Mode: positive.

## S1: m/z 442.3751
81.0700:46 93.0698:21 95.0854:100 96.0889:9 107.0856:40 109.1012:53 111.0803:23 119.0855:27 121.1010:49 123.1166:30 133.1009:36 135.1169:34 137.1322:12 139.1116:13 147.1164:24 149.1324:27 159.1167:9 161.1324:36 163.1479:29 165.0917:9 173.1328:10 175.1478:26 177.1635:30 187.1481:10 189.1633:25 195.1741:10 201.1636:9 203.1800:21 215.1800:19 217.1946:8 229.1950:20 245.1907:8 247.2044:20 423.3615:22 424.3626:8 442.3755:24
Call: Composition C30H49O2+; not identified further. Class: Prenol lipids. The selected precursor is its M+1 isotope peak. (p = 0.95). tR 7.1 min.

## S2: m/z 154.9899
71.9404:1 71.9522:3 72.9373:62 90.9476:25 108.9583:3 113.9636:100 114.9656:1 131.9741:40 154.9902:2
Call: Likely inorganic or metal-containing ion. (p = 0.80). tR 7.1 min.

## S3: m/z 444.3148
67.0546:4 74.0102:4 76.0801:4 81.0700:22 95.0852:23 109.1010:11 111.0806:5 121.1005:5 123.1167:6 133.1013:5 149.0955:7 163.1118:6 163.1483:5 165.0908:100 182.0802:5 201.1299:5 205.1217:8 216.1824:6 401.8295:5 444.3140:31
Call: Fragments with one fitting formula: 163.1118 C11H15O+, 123.1167 C9H15+, 111.0806 C7H11O+, 109.1010 C8H13+, 95.0852 C7H11+, 81.0700 C6H9+. Candidate ion formulas, none certain: C24H46NO4S+ (85% of fragment height). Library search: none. tR 7.1 min.

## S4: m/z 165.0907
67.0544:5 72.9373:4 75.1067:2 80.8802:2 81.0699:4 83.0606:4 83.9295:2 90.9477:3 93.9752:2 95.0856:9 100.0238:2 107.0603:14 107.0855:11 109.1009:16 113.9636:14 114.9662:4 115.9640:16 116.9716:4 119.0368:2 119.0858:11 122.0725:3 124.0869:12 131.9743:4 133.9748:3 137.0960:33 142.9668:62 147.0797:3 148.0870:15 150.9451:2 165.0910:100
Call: Composition C10H13O2+; not identified further. tR 7.1 min.

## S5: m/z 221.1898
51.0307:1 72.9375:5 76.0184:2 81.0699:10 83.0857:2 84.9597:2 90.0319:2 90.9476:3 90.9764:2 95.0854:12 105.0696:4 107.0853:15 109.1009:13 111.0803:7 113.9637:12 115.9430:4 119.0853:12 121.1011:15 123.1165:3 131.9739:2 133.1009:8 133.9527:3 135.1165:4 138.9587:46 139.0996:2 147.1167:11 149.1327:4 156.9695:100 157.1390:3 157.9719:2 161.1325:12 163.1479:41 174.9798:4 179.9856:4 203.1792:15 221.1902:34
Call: C15H25O+; most likely C15H24O as [M+H]+. No structure assigned. tR 7.1 min.

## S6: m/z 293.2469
67.0545:60[C5H7+] 81.0700:100[C6H9+] 93.0700:7[C7H9+] 95.0854:75[C7H11+] 95.9572:6 107.0860:10[C8H11+] 109.1013:69[C8H13+] 121.1015:12[C9H13+] 123.1170:36[C9H15+] 131.0855:10[C10H11+] 137.1329:14[C10H17+] 147.1180:7 151.1124:11[C10H15O+] 161.1331:6[C12H17+] 173.1319:9 177.1281:10[C12H17O+] 261.2216:7[C18H29O+ (loss of CH4O)] 293.2478:16[precursor]
Call: Probably FA 18:3 methyl ester, C19H32O2, as [M+H]+. (p = 0.73). tR 7.1 min.

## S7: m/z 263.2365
55.0547:5[C4H7+] 57.0703:32[C4H9+] 67.0544:40[C5H7+] 69.0702:9[C5H9+] 71.0856:17[C5H11+] 79.0544:6[C6H7+] 81.0699:66[C6H9+] 83.0856:8[C6H11+] 91.0541:9[C7H7+] 93.0699:26[C7H9+] 95.0854:72[C7H11+] 97.0650:7[C6H9O+] 97.1009:7[C7H13+] 105.0322:5 105.0693:9[C8H9+] 107.0855:23[C8H11+] 109.1011:47[C8H13+] 119.0856:25[C9H11+] 121.1007:21[C9H13+] 123.1171:32[C9H15+] 123.1251:5 133.1011:24[C10H13+] 135.1166:11[C10H15+] 137.0967:5[C9H13O+] 137.1319:9[C10H17+] 147.1169:27[C11H15+] 149.1323:10[C11H17+] 161.1325:22[C12H17+] 163.1485:19[C12H19+] 175.1482:7[C13H19+ (loss of C5H12O)] 189.1647:9 245.2257:72[C18H29+ (loss of H2O)] 246.2275:8 263.2362:100[precursor]
Call: Composition C18H31O+; not identified further. (p = 1.00). tR 7.2 min.

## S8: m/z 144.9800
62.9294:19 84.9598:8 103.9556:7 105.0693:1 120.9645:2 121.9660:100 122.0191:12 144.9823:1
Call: Likely inorganic or metal-containing ion. (p = 0.80). tR 7.2 min.

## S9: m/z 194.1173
58.0655:18[C3H8N+] 70.9419:5 71.0496:1 71.9299:1 71.9521:14 81.0700:2 95.0854:3[C7H11+ (loss of C4H5NO2)] 107.0488:2 107.0853:1 111.9684:22 112.9666:5 112.9784:7 129.9788:9 130.9667:10 130.9755:2 130.9886:5 133.1010:1 135.0439:63[C8H7O2+ (loss of C3H9N)] 136.0473:2 148.9769:15 175.1477:3 194.1173:100[precursor]
Call: Tentatively (4-carboxyphenyl)methyl-trimethylazanium, C[N+](C)(C)Cc1ccc(C(=O)O)cc1 (C11H16NO2, [M]+). (p = 0.53). tR 7.2 min.
Candidates for C11H16NO2 [M]+, with the chance of each: (4-carboxyphenyl)methyl-trimethylazanium, C[N+](C)(C)Cc1ccc(C(=O)O)cc1 (53%); not listed (47%)

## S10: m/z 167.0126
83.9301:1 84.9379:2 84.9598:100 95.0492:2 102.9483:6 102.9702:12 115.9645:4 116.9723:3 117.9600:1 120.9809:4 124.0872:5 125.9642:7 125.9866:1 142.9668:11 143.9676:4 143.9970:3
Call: Likely inorganic or metal-containing ion. (p = 0.80). tR 7.2 min.

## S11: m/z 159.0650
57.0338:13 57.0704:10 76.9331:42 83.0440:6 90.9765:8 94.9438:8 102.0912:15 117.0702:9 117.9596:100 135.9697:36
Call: Likely inorganic or metal-containing ion. This scan alone may not settle the call. (p = 0.78). tR 7.2 min.

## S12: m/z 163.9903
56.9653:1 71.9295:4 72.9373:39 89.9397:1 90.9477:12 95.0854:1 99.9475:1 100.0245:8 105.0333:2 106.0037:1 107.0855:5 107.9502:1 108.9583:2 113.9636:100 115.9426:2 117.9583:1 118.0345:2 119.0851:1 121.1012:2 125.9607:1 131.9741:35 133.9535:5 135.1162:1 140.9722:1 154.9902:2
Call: Likely inorganic or metal-containing ion. (p = 0.80). tR 7.3 min.

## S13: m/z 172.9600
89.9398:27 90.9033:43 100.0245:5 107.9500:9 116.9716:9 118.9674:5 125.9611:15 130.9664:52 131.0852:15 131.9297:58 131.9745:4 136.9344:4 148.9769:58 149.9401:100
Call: Likely inorganic or metal-containing ion. (p = 0.80). tR 7.3 min.

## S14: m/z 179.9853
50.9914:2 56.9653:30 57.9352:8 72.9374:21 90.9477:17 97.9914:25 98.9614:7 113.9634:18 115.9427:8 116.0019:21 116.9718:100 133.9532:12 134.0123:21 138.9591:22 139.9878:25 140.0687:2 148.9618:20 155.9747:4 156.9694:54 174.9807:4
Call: Likely inorganic or metal-containing ion. (p = 0.80). tR 7.4 min.

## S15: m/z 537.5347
207.1590:6 229.0123:6 248.2510:5 281.2946:13[C18H37N2+] 282.2785:100[C18H36NO+] 299.3049:10[C18H39N2O+]
Call: Likely N-[2-(hexadecanoylamino)ethyl]hexadecanamide, CCCCCCCCCCCCCCCC(=O)NCCNC(=O)CCCCCCCCCCCCCCC or a close isomer (C34H68N2O2, [M+H]+). Class: Fatty Acyls. (p = 0.72). tR 7.5 min.
Candidates for C34H68N2O2 [M+H]+, with the chance of each: N-[2-(hexadecanoylamino)ethyl]hexadecanamide, CCCCCCCCCCCCCCCC(=O)NCCNC(=O)CCCCCCCCCCCCCCC (72%); 2-hexyl-N-[2-(2-hexyldecanoylamino)ethyl]decanamide, CCCCCCCCC(CCCCCC)C(=O)NCCNC(=O)C(CCCCCC)CCCCCCCC (4%); not listed (24%)

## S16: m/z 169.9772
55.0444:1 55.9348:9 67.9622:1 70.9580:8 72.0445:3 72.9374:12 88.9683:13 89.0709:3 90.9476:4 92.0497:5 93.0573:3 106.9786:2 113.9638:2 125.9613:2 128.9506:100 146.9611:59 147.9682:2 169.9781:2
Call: Likely inorganic or metal-containing ion. (p = 0.80). tR 7.5 min.

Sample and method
Sample origin: Mus musculus
Mass spectrometer: Q Exactive
Sample: latitude and longitude as deposited: 42.06 N, 87.67 W; strain: C57BL/6N; treatment: MV; sleep: sleep deprivation; time: necropsy; extract: methanol-water (1:1); method: C18 reverse phase, positive mode, Q Exactive; material: stool
Study: ONR Primary - Stool
